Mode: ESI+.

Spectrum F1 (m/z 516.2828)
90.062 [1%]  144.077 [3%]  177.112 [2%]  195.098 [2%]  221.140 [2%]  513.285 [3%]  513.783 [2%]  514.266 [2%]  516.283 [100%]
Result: Tentative composition C22H46NO10S+. This scan alone may not settle the call. tR 264 s.

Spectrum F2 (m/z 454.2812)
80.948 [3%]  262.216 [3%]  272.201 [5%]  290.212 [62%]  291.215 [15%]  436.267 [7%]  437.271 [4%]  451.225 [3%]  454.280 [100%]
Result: Ion C24H40NO7+, likely [M+H]+ of C24H39NO7; structure open. tR 269 s.
Annotated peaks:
- m/z 262.216 C17H28NO+
- m/z 272.201 C18H26NO+
- m/z 290.212 C18H28NO2+
- m/z 454.280 precursor

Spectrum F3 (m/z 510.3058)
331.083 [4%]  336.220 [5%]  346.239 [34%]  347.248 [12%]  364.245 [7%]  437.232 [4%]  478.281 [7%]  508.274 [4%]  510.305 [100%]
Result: Tentative composition C25H45NNaO8+. This ion alone may not settle the call. tR 279 s.

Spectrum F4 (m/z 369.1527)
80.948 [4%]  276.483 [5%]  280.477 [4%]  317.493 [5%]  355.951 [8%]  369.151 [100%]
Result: Composition C16H26NaO8+; not identified further. This ion alone may not settle the call. tR 282 s.

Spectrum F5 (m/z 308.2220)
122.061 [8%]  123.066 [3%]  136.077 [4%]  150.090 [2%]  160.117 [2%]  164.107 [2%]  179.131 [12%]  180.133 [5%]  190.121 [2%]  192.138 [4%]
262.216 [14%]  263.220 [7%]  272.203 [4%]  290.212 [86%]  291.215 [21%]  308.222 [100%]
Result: Ion C18H30NO3+, likely [M+H]+ of C18H29NO3; structure open. This scan alone may not settle the call. tR 282 s.
Annotated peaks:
- m/z 122.061 C7H8NO+
- m/z 136.077 C8H10NO+
- m/z 179.131 C11H17NO+•
- m/z 192.138 C12H18NO+
- m/z 272.203 C18H26NO+ loss of 2 H2O
- m/z 290.212 C18H28NO2+ loss of H2O
- m/z 308.222 precursor
Candidates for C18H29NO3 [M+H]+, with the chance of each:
- 1-hydroxy-12-(5-hydroxy-6-methylpyridin-2-yl)dodecan-6-one, Cc1nc(CCCCCCC(=O)CCCCCO)ccc1O, p=5%
- 12-(4-hydroxyanilino)dodecanoic acid, O=C(O)CCCCCCCCCCCNc1ccc(O)cc1, p=3%
- O=C(O)CC1(CN2CC3(CCCCC3)CC2=O)CCCCC1, p=3%
- something else, p=89%

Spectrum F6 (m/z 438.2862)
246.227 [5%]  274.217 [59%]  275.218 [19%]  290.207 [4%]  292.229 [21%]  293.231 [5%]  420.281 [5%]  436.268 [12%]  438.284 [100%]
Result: Tentative composition C24H40NO6+. tR 283 s.
Annotated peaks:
- m/z 274.217 C18H28NO+
- m/z 292.229 C18H30NO2+
- m/z 438.284 precursor

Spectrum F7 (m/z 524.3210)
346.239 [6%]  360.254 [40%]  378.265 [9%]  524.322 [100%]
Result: Ion C28H46NO8+, likely [M+H]+ of C28H45NO8; structure open. tR 292 s.
Annotated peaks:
- m/z 346.239 C21H32NO3+
- m/z 360.254 C22H34NO3+
- m/z 378.265 C22H36NO4+
- m/z 524.322 precursor

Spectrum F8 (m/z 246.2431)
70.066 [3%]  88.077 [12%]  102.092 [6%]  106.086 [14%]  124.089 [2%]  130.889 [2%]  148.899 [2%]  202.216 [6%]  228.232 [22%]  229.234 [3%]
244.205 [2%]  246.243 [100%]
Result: Composition C14H32NO2+; not identified further. This scan alone may not settle the call. tR 301 s.
Annotated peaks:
- m/z 228.232 C14H30NO+ loss of H2O
- m/z 246.243 precursor

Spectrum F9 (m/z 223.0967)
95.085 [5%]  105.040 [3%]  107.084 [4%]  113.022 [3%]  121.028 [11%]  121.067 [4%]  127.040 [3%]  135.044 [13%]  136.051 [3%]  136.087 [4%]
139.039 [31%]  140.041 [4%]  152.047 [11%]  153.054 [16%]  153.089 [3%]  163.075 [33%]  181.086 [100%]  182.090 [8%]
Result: Composition C12H15O4+; not identified further. Class: Fatty Acyls. tR 309 s.
Annotated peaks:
- m/z 95.085 C7H11+
- m/z 135.044 C8H7O2+ loss of C4H8O2
- m/z 139.039 C7H7O3+ loss of C5H8O
- m/z 152.047 C8H8O3+•
- m/z 153.054 C8H9O3+ loss of C4H6O
- m/z 163.075 C10H11O2+ loss of C2H4O2
- m/z 181.086 C10H13O3+ loss of C2H2O
Candidates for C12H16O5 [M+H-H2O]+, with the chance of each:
- CMPF, CCCc1oc(CCC(=O)O)c(C(=O)O)c1C, p=30%
- something else, p=70%

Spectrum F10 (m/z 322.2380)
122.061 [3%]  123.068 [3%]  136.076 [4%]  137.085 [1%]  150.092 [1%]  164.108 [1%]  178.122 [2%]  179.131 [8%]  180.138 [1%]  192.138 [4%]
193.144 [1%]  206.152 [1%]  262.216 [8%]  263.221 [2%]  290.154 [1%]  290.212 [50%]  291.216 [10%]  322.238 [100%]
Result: Tentatively methyl 12-(5-hydroxy-6-methyl-2-pyridinyl)dodecanoate, COC(=O)CCCCCCCCCCCc1ccc(O)c(C)n1 or a related isomer (C19H31NO3, [M+H]+). tR 316 s.
Annotated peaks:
- m/z 136.076 C8H10NO+
- m/z 179.131 C11H17NO+•
- m/z 192.138 C12H18NO+
- m/z 262.216 C17H28NO+ loss of C2H4O2
- m/z 290.212 C18H28NO2+ loss of CH4O
- m/z 322.238 precursor
Candidates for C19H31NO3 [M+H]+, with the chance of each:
- methyl 12-(5-hydroxy-6-methyl-2-pyridinyl)dodecanoate, COC(=O)CCCCCCCCCCCc1ccc(O)c(C)n1, p=27%
- something else, p=73%

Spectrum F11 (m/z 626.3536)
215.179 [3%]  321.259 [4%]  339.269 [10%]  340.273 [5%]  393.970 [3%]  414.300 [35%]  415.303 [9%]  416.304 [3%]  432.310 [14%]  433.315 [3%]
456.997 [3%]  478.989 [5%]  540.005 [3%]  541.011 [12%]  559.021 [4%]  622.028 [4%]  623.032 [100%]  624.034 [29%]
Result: Ion C32H52NO11+, likely [M+H]+ of C32H51NO11; structure open. Much of the strong signal is not assigned to this ion. tR 319 s.

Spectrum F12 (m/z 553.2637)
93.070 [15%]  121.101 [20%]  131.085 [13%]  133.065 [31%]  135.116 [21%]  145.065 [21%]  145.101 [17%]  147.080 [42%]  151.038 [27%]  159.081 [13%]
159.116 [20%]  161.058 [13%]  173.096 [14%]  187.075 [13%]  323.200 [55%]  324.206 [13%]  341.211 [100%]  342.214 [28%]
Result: Ion C28H41O11+, likely [M+H]+ of C28H40O11; structure open. This ion alone may not settle the call. tR 322 s.
Annotated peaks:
- m/z 93.070 C7H9+
- m/z 121.101 C9H13+
- m/z 131.085 C10H11+
- m/z 133.065 C9H9O+
- m/z 135.116 C10H15+
- m/z 145.065 C10H9O+
- m/z 145.101 C11H13+
- m/z 147.080 C10H11O+
- m/z 159.081 C11H11O+
- m/z 173.096 C12H13O+
- m/z 187.075 C12H11O2+
- m/z 341.211 C22H29O3+

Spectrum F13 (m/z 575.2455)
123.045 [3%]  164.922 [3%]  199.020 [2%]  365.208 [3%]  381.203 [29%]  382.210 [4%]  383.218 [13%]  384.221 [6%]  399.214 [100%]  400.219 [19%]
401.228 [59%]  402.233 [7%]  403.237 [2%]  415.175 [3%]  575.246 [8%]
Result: Ion C28H40NaO11+, likely [M+Na]+ of C28H40O11; structure open. tR 323 s.
Annotated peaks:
- m/z 381.203 C22H30NaO4+
- m/z 399.214 C22H32NaO5+
- m/z 575.246 precursor

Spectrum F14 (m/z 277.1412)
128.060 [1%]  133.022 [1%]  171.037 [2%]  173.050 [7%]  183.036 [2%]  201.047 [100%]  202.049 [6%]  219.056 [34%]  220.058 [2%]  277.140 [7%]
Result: Composition C14H22NaO4+; not identified further. This ion alone may not settle the call. Much of the strong signal is not assigned to this ion. tR 331 s.

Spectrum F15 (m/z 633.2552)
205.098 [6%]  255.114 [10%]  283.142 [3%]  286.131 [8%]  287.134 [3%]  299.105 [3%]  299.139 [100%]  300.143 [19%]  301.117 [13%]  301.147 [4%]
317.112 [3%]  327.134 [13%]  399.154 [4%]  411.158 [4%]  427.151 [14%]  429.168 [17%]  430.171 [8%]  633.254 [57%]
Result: Tentative composition C33H37N4O9+. tR 346 s.
Annotated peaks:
- m/z 205.098 C11H13N2O2+
- m/z 255.114 C15H15N2O2+
- m/z 299.139 C17H19N2O3+
- m/z 301.117 C13H19NO7+•
- m/z 327.134 C18H19N2O4+
- m/z 411.158 C22H23N2O6+
- m/z 427.151 C22H23N2O7+
- m/z 429.168 C22H25N2O7+
- m/z 633.254 precursor

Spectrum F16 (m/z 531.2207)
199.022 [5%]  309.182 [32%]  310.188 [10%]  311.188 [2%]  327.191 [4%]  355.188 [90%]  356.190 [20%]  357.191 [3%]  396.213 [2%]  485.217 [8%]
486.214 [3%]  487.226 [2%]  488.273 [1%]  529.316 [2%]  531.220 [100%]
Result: Ion C26H36NaO10+, likely [M+Na]+ of C26H36O10; structure open. tR 355 s.
Annotated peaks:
- m/z 199.022 C6H8NaO6+
- m/z 309.182 C19H26NaO2+
- m/z 355.188 C20H28NaO4+
- m/z 485.217 C25H34NaO8+ loss of CH2O2
- m/z 531.220 precursor

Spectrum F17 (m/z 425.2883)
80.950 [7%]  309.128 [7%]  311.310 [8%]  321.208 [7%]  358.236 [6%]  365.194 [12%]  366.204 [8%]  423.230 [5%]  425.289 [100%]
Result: Tentative composition C22H42NaO6+. This scan alone may not settle the call. tR 481 s.

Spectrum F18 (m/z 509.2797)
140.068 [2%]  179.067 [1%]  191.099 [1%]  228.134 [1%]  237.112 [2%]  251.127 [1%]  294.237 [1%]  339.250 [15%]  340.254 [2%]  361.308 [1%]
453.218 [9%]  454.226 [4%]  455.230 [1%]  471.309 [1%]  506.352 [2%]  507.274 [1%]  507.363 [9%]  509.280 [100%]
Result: Composition C29H43NaO4P+; not identified further. This ion alone may not settle the call. tR 491 s.

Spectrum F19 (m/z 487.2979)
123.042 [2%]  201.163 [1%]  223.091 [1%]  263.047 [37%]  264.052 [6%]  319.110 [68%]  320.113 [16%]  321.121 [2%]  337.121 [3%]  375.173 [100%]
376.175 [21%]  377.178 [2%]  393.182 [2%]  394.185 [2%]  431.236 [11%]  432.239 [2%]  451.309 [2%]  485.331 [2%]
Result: [M+H]+ of C29H43O4P; best candidate, uncertain: CC(C)(C)c1cc2c(c(C(C)(C)C)c1)OP(=O)(O)Oc1c(cc(C(C)(C)C)cc1C(C)(C)C)C2. This scan alone may not settle the call. tR 492 s.
Annotated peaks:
- m/z 263.047 C13H12O4P+
- m/z 319.110 C17H20O4P+
- m/z 375.173 C21H28O4P+
- m/z 431.236 C25H36O4P+ loss of C4H8
Candidates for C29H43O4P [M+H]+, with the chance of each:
- CC(C)(C)c1cc2c(c(C(C)(C)C)c1)OP(=O)(O)Oc1c(cc(C(C)(C)C)cc1C(C)(C)C)C2, p=53%
- something else, p=47%

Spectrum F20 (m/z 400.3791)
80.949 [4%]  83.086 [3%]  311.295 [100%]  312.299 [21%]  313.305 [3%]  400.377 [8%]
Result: Tentatively 2-hydroxyethyl-dimethyl-(2-octadecanoyloxyethyl)azanium, CCCCCCCCCCCCCCCCCC(=O)OCC[N+](C)(C)CCO or a related isomer (C24H50NO3, [M]+). tR 495 s.
Annotated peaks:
- m/z 311.295 C20H39O2+ loss of C4H11NO
- m/z 400.377 precursor
Candidates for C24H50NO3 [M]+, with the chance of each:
- 2-hydroxyethyl-dimethyl-(2-octadecanoyloxyethyl)azanium, CCCCCCCCCCCCCCCCCC(=O)OCC[N+](C)(C)CCO, p=59%
- something else, p=41%

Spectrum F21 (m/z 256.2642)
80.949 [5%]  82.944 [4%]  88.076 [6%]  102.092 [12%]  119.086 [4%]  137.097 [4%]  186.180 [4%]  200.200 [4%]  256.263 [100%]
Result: Ion C16H34NO+, likely [M+H]+ of C16H33NO; structure open. tR 498 s.

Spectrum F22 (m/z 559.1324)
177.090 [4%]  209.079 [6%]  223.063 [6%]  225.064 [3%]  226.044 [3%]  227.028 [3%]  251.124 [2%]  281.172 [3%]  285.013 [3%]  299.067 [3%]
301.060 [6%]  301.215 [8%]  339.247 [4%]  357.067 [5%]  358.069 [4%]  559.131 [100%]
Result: Reads as siloxane background ion. This scan alone may not settle the call. tR 537 s.

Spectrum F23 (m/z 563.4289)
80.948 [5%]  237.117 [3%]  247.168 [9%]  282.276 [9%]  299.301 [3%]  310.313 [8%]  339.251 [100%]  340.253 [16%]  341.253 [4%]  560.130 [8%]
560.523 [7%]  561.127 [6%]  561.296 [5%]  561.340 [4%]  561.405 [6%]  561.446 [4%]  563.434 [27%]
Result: Ion C32H60NaO6+, likely [M+Na]+ of C32H60O6; structure open. This scan alone may not settle the call. tR 543 s.
Annotated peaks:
- m/z 247.168 C14H24NaO2+
- m/z 339.251 C18H36NaO4+
- m/z 563.434 precursor

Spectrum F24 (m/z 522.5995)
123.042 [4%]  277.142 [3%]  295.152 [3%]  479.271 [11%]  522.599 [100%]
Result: Tentative composition C36H76N+. This scan alone may not settle the call. tR 558 s.

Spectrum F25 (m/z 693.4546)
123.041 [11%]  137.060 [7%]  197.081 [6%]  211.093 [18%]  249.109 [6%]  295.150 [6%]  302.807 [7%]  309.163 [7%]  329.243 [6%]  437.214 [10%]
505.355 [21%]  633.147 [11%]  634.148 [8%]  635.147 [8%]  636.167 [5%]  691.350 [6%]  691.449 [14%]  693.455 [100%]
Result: Composition C37H66NaO10+; not identified further. This scan alone may not settle the call. tR 571 s.

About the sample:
Species: Homo sapiens
MS platform: maXis
Preparation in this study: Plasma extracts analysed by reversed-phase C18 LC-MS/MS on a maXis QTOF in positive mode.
Material: blood plasma
Method: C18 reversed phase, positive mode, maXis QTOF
Study: ONR - Human-Plasma - QTOF
Keywords: human, plasma
